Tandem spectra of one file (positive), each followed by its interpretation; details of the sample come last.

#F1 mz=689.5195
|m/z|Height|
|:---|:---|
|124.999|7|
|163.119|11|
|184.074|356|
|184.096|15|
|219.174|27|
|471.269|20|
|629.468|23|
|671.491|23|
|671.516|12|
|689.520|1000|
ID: Likely the lipid SM 32:2;O3 (C37H73N2O7P, [M+H]+). A better scan would help confirm this. RT = 253 s.
Peak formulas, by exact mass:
  184.074 C5H15NO4P+
  184.096 C9H14NO3+
  219.174 C15H23O+
  629.468 C34H66N2O6P+
  689.520 precursor

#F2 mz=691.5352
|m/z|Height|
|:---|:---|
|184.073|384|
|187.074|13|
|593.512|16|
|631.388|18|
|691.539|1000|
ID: Formula candidates: C37H76N2O7P+, score 0.18. RT = 293 s

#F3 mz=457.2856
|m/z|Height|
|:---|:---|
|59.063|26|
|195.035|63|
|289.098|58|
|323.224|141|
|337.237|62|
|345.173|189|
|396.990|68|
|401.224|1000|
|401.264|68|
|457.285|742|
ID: Ion formula probably C28H42O3P+. A better scan would help confirm this. RT = 223 s.
Peak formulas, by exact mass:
  289.098 C16H18O3P+
  401.224 C24H34O3P+
  457.285 precursor
Ranked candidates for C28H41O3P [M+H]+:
  CC(C)(C)c1cc(C(C)(C)C)c2op(O)oc3c(C(C)(C)C)cc(C(C)(C)C)cc3c2c1: 0.17
  something else: 0.83

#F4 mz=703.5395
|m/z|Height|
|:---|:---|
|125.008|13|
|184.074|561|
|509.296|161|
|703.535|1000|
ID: Likely the lipid SM 33:2;O3 (C38H75N2O7P, [M+H]+). A better scan would help confirm this. RT = 187 s.
Peak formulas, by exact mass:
  184.074 C5H15NO4P+
  703.535 precursor

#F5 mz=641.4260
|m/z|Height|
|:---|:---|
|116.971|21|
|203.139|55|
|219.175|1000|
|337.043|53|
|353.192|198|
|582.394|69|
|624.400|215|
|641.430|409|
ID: Precursor loses NH3 to 624.400. Formula candidates: C32H63N2NaO7P+, score 0.10. RT = 206 s

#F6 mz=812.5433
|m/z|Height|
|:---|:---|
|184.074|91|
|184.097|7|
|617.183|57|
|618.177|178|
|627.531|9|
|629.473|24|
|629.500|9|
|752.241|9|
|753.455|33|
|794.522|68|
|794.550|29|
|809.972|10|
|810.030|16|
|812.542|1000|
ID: Ion formula C44H79NO10P+; adduct and structure open. RT = 224 s

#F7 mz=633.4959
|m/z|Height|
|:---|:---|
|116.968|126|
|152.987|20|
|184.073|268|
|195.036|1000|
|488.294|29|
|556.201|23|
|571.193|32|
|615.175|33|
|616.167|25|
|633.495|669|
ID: Likely formula C34H69N2O6P ([M+H]+, ion C34H70N2O6P+). A better scan would help confirm this. RT = 237 s.
Peak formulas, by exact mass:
  184.073 C5H15NO4P+
  633.495 precursor

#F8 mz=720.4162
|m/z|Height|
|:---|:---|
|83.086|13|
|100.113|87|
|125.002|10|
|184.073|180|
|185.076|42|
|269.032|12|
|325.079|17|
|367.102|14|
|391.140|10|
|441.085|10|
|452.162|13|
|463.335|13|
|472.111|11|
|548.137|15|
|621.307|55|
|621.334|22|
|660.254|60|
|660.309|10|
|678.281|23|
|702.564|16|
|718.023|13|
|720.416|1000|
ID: Small ions: 100.113 C6H14N+, 83.086 C6H11+. RT = 285 s

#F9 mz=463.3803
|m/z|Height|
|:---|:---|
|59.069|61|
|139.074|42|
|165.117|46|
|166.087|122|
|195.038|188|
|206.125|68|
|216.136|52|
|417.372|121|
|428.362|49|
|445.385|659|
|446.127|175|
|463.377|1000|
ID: Ion formula probably C29H51O4+. A better scan would help confirm this. RT = 261 s

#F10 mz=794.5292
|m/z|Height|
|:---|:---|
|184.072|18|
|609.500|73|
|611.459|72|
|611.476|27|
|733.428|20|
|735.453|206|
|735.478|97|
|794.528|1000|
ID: Likely the lipid PC 34:3;O (C42H78NO9P, [M+Na]+). RT = 277 s.
Peak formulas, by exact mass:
  735.453 C39H69NaO9P+
  735.478 C39H71NNaO8P+•
  794.528 precursor

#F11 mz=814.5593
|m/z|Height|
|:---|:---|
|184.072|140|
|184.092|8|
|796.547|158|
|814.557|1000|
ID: Likely the lipid PC 36:4;O2 (C44H80NO10P, [M+H]+). RT = 227 s.
Peak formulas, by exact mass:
  184.072 C5H15NO4P+
  796.547 C44H79NO9P+
  814.557 precursor

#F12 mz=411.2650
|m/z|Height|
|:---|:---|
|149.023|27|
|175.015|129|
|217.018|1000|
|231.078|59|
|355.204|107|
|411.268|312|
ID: Precursor loses C4H8 to 355.204. Formula candidates: C25H35N2O3+, score 0.20. RT = 244 s

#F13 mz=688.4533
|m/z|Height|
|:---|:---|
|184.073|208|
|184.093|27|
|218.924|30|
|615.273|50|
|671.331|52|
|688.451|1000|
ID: Ion formula probably C36H67NO9P+. Class: Glycerophospholipids. RT = 179 s.
Peak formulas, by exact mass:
  184.073 C5H15NO4P+
  688.451 precursor

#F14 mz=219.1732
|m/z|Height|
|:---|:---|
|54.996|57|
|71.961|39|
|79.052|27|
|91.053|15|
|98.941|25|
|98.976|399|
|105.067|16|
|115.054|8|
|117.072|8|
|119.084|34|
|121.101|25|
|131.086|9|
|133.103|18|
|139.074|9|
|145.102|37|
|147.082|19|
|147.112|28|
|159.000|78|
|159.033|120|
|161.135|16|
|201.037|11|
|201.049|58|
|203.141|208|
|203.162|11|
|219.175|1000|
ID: Ion formula C15H23O+; adduct and structure open. A better scan would help confirm this. RT = 256 s

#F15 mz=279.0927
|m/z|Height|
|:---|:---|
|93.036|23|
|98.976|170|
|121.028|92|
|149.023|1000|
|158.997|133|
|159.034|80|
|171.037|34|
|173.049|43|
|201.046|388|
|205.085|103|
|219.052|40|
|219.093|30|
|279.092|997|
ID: Ion formula C18H16OP+; adduct and structure open. RT = 220 s

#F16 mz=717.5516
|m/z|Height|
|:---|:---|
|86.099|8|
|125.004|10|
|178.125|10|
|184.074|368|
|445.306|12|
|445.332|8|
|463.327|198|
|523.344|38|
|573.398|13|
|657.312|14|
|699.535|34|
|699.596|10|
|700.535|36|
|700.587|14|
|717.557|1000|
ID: Likely formula C39H77N2O7P ([M+H]+, ion C39H78N2O7P+). Class: Sphingolipids. A better scan would help confirm this. RT = 259 s.
Peak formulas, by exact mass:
  184.074 C5H15NO4P+
  463.327 C23H48N2O5P+
  717.557 precursor

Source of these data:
Organism or sample type: Homo sapiens
This injection: material: plasma; method: QTOF positive mode
Project: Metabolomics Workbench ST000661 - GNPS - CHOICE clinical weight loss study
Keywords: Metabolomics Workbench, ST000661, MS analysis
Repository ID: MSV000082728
